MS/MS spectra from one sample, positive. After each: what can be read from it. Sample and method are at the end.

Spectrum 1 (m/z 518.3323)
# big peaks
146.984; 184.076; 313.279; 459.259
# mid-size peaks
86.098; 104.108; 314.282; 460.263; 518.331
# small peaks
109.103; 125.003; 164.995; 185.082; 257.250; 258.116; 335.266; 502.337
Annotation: Precursor loses C3H9N to 459.259. Low-mass fragments fit 104.108 C5H14NO+. Commonly read as 104.108 (choline), though other structures fit. Retention time: 380 s.

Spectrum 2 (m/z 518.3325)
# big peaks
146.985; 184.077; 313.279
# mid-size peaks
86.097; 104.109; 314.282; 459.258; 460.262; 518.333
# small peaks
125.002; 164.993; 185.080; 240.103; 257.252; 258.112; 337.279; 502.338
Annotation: Precursor loses C3H9N to 459.258. Low-mass fragments fit 86.097 C5H12N+. Commonly read as 86.097 (leucine or isoleucine immonium), though other structures fit. Retention time: 381 s.

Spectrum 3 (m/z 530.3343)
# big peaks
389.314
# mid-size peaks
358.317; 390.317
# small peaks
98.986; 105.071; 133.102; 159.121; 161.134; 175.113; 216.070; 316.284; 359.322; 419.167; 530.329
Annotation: Precursor loses C2H8NO4P to 389.314. Low-mass fragments fit 133.102 C10H13+, 105.071 C8H9+. Retention time: 400 s.

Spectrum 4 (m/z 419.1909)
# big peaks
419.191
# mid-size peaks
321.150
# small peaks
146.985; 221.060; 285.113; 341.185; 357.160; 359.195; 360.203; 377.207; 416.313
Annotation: No annotation. Retention time: 406 s.

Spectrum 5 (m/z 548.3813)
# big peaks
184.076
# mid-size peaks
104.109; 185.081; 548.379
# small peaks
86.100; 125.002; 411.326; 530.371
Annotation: No annotation. Retention time: 409 s.

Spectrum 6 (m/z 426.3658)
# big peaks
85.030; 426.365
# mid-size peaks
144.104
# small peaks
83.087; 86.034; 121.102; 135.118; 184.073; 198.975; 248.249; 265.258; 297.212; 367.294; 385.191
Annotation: Precursor loses C3H9N to 367.294. Low-mass fragments fit 83.087 C6H11+. Retention time: 417 s.

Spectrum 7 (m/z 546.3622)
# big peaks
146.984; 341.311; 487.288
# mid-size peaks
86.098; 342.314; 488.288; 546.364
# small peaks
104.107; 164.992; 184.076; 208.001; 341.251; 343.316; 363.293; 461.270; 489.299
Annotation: Precursor loses C3H9N to 487.288. Low-mass fragments fit 104.107 C5H14NO+. Retention time: 418 s.

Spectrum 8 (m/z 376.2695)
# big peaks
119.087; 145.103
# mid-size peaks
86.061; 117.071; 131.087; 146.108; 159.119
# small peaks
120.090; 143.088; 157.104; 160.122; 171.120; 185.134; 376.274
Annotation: Low-mass fragments fit 117.071 C9H9+, 86.061 C4H8NO+. Retention time: 450 s.

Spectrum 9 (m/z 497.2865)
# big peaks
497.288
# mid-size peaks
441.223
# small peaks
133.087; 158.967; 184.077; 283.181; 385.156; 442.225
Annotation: Precursor loses C4H8 to 441.223. Low-mass fragments fit 133.087 C6H13O3+. Retention time: 479 s.

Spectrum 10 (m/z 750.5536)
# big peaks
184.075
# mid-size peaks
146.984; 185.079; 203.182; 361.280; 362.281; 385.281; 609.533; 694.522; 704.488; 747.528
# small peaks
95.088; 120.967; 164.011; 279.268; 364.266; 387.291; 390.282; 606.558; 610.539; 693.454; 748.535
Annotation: Precursor loses C2H8NO4P to 609.533. Retention time: 498 s.

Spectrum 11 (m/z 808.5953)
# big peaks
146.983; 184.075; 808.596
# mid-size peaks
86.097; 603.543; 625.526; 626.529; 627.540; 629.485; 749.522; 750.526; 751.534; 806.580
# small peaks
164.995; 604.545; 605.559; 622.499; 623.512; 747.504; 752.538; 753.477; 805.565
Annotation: Precursor loses C3H9N to 749.522. Low-mass fragments fit 86.097 C5H12N+. Retention time: 502 s.

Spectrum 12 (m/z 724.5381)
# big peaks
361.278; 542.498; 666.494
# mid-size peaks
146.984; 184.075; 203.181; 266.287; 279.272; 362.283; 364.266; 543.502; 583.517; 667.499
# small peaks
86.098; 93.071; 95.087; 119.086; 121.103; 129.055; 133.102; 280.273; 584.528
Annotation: Precursor loses C2H8NO4P to 583.517. Low-mass fragments fit 133.102 C10H13+, 119.086 C9H11+, 93.071 C7H9+. Tentative formulas, best first: C41H74NO9+ (score 0.24, explains 81%). Retention time: 504 s.

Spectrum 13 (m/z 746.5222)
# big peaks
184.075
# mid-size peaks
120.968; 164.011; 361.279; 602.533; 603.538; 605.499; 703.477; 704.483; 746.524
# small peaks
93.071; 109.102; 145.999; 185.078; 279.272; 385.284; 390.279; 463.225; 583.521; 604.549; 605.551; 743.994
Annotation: Low-mass fragments fit 109.102 C8H13+, 93.071 C7H9+. Retention time: 506 s.

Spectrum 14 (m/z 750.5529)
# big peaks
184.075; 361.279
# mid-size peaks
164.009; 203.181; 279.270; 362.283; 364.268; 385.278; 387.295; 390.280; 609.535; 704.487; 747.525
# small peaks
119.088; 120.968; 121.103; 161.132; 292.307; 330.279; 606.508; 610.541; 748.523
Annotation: Precursor loses C2H8NO4P to 609.535. Low-mass fragments fit 161.132 C12H17+. Retention time: 511 s.

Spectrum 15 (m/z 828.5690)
# big peaks
184.075
# mid-size peaks
146.982 [C2H5NaO4P+]; 645.492; 646.497 [C37H70NNaO4P+]; 769.490; 770.487; 828.564 [C43H84NNaO10P+ (precursor)]
# small peaks
86.098 [C5H12N+]; 184.036; 185.079; 305.978; 623.507; 647.502; 649.529; 768.500; 771.505; 773.524; 774.582
Annotation: Ion formula probably C43H84NNaO10P+. This ion alone may not settle the call. Confidence 0.57. Retention time: 527 s.

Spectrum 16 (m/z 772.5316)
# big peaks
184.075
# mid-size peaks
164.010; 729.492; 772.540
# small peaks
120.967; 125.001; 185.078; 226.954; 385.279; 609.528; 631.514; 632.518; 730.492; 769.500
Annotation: Ion formula probably C43H76NNaO7P+. This ion alone may not settle the call. Confidence 0.62. Retention time: 528 s.

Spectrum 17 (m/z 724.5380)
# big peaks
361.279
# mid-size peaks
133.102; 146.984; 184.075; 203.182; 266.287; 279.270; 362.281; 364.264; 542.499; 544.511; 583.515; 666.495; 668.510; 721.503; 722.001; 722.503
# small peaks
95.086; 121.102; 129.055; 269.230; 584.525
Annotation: Low-mass fragments fit 133.102 C10H13+, 129.055 C6H9O3+, 121.102 C9H13+, 95.086 C7H11+. Retention time: 536 s.

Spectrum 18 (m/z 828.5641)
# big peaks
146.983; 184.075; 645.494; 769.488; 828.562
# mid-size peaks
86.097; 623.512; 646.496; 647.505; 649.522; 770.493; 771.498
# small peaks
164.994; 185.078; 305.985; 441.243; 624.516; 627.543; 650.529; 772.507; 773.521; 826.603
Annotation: Precursor loses C3H9N to 769.488. Low-mass fragments fit 86.097 C5H12N+. Retention time: 537 s.

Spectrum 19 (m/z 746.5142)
# big peaks
184.075 [C12H10NO+]
# mid-size peaks
746.513 [C41H74NNaO7P+ (precursor)]
# small peaks
124.999; 164.010 [C2H8NNaO4P+]; 185.080; 361.280; 362.283; 387.296; 602.531; 603.541; 605.504; 605.556; 703.474; 705.494; 744.508; 744.583
Annotation: Ion formula probably C41H74NNaO7P+. This ion alone may not settle the call. Confidence 0.76. Retention time: 549 s.

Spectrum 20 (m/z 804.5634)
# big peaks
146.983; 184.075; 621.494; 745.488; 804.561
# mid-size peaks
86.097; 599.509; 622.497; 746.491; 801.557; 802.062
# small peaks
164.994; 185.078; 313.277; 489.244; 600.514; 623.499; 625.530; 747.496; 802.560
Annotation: Precursor loses C3H9N to 745.488. Low-mass fragments fit 86.097 C5H12N+. Retention time: 554 s.

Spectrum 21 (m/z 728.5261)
# big peaks
184.075 [C5H15NO4P+]
# mid-size peaks
146.983; 337.275 [C21H37O3+]; 339.292; 523.477 [C36H61NO+•]; 669.452 [C37H66O8P+ (C3H9N lost)]; 728.523 [C40H75NO8P+ (precursor)]
# small peaks
86.098; 185.076; 338.280; 361.278; 362.279; 524.483; 542.495 [C36H64NO2+]; 544.518; 545.461; 585.527 [C39H69O3+]; 586.535; 666.489 [C38H69NO6P+ (C2H6O2 lost)]; 668.500 [C38H71NO6P+ (C2H4O2 lost)]; 670.465; 725.580
Annotation: C40H75NO8P+; most likely C40H74NO8P as [M+H]+. No structure assigned. Class: Glycerophospholipids. Confidence 0.88. Retention time: 557 s.

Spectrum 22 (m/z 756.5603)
# big peaks
184.075 [C12H10NO+]
# mid-size peaks
146.983; 571.474 [C37H63O4+]; 754.545; 756.560 [C42H79NO8P+ (precursor)]
# small peaks
86.098; 185.078; 549.494; 550.498; 551.512; 572.483; 573.490 [C37H65O4+]; 574.494; 695.469; 696.474; 697.488; 698.488
Annotation: C42H79NO8P+; most likely C42H78NO8P as [M+H]+. No structure assigned. Class: Glycerophospholipids. A better scan would help confirm this. Confidence 0.80. Retention time: 560 s.

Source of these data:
Source: Mus musculus
Acquired on: impact
Preparation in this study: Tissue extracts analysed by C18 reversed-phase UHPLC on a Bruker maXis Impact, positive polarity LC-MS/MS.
Method: C18 RP-UHPLC positive maXis Impact
Material: cervix
Keywords: SEED Grants, Mouse, Metabolomics, Vaginal Microbiome
